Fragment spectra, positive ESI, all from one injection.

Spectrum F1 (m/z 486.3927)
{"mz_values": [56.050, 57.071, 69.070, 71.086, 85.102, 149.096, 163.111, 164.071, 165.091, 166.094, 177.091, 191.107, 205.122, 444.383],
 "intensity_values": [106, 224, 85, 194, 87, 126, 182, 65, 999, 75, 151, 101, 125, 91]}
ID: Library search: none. No formula scored well. By mass alone: 149.096 C10H13O+, 85.102 C6H13+, 71.086 C5H11+, 69.070 C5H9+. Elutes at 574 s.

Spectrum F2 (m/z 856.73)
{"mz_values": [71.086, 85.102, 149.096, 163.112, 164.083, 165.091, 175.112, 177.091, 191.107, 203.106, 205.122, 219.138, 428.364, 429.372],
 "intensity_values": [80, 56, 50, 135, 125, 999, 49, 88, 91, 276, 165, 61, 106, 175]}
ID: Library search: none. No formula scored well. By mass alone: 163.112 C11H15O+, 85.102 C6H13+, 71.086 C5H11+. Elutes at 574 s.

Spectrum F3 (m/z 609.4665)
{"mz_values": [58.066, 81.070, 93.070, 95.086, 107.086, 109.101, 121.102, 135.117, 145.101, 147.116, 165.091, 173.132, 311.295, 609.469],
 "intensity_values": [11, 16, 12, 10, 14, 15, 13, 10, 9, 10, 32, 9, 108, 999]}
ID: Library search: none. No formula scored well. By mass alone: 135.117 C10H15+, 109.101 C8H13+, 107.086 C8H11+, 93.070 C7H9+, 81.070 C6H9+. Elutes at 574 s.

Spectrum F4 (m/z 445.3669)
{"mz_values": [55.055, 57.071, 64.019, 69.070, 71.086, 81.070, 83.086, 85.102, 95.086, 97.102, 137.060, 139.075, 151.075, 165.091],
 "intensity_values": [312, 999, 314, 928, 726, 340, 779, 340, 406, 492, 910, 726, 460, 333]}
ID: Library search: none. No formula scored well. By mass alone: 97.102 C7H13+, 95.086 C7H11+, 83.086 C6H11+, 71.086 C5H11+, 69.070 C5H9+. Elutes at 575 s.

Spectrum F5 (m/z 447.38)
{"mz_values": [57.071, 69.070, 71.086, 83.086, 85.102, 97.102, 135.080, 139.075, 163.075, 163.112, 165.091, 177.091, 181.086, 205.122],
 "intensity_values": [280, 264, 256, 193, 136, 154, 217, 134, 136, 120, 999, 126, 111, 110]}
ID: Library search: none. No formula scored well. By mass alone: 135.080 C9H11O+, 97.102 C7H13+, 83.086 C6H11+, 71.086 C5H11+, 69.070 C5H9+. Elutes at 575 s.

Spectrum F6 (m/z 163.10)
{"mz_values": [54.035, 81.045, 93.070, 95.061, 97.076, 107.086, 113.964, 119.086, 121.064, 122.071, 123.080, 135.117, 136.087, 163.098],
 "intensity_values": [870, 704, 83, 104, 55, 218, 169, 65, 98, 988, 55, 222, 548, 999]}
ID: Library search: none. No formula scored well. By mass alone: 119.086 C9H11+, 107.086 C8H11+, 95.061 C5H7N2+, 93.070 C7H9+, 81.045 C4H5N2+. Elutes at 575 s.

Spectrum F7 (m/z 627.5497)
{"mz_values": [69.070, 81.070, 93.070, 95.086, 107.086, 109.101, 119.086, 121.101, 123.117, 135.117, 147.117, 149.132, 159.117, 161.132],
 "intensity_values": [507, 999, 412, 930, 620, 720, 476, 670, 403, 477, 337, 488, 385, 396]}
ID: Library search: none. No formula scored well. By mass alone: 109.101 C8H13+, 107.086 C8H11+, 95.086 C7H11+, 81.070 C6H9+, 69.070 C5H9+. Elutes at 576 s.

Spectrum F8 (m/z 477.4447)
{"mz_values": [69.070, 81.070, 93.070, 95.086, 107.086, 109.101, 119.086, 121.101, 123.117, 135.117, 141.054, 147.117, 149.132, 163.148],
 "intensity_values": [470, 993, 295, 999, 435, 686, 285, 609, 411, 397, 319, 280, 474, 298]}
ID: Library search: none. No formula scored well. By mass alone: 149.132 C11H17+, 109.101 C8H13+, 95.086 C7H11+, 81.070 C6H9+, 69.070 C5H9+. Elutes at 576 s.

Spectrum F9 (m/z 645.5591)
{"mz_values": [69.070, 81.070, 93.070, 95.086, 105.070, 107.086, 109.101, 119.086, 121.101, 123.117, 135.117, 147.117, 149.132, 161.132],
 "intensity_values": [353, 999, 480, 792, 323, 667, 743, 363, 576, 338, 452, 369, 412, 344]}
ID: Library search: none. No formula scored well. By mass alone: 109.101 C8H13+, 107.086 C8H11+, 95.086 C7H11+, 93.070 C7H9+, 81.070 C6H9+. Elutes at 576 s.

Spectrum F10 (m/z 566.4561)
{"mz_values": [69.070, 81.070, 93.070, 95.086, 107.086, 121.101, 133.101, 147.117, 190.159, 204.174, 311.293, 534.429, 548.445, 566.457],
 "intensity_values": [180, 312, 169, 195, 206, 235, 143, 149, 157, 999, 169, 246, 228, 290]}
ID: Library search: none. No formula scored well. By mass alone: 107.086 C8H11+, 95.086 C7H11+, 93.070 C7H9+, 81.070 C6H9+, 69.070 C5H9+. Elutes at 576 s.

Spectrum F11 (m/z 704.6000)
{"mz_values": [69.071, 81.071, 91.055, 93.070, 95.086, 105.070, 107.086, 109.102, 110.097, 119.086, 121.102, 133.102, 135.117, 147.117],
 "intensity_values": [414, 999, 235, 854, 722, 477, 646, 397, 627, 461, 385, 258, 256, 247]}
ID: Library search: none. No formula scored well. By mass alone: 110.097 C7H12N+, 107.086 C8H11+, 105.070 C8H9+, 95.086 C7H11+, 93.070 C7H9+. Elutes at 577 s.

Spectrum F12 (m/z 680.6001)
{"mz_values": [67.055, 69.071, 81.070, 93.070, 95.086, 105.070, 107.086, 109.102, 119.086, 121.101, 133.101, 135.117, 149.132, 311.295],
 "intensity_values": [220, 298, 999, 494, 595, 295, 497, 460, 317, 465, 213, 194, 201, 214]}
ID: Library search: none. No formula scored well. By mass alone: 109.102 C8H13+, 107.086 C8H11+, 95.086 C7H11+, 93.070 C7H9+, 81.070 C6H9+. Elutes at 577 s.

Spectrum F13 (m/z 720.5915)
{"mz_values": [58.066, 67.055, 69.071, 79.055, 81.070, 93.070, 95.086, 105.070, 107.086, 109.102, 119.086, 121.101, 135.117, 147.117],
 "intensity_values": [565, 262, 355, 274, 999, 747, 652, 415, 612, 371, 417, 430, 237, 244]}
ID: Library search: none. No formula scored well. By mass alone: 119.086 C9H11+, 107.086 C8H11+, 95.086 C7H11+, 93.070 C7H9+, 81.070 C6H9+. Elutes at 578 s.

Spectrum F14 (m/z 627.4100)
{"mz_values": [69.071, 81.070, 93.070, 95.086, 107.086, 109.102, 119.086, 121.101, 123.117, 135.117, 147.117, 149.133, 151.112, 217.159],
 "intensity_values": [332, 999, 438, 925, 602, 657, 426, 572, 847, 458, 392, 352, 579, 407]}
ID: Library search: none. No formula scored well. By mass alone: 123.117 C9H15+, 109.102 C8H13+, 107.086 C8H11+, 95.086 C7H11+, 81.070 C6H9+. Elutes at 578 s.

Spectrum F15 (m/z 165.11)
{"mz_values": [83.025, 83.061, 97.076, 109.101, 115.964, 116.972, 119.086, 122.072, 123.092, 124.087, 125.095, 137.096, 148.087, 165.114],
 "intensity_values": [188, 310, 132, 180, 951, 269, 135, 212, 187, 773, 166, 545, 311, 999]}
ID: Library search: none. No formula scored well. By mass alone: 97.076 C5H9N2+, 83.061 C4H7N2+. Elutes at 580 s.

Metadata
Organism: Euphorbiaceae
Acquired on: Q-Exactive Plus
Study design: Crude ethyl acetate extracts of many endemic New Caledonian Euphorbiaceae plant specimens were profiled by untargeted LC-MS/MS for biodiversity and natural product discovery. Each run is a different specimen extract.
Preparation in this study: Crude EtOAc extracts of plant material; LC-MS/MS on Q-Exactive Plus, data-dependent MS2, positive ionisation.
Extract: ethyl acetate
Material: plant crude extract
Method: Q-Exactive Plus, ddMS2, positive mode
Setting: New Caledonia
Study: New Caledonian Euphorbiaceae part2
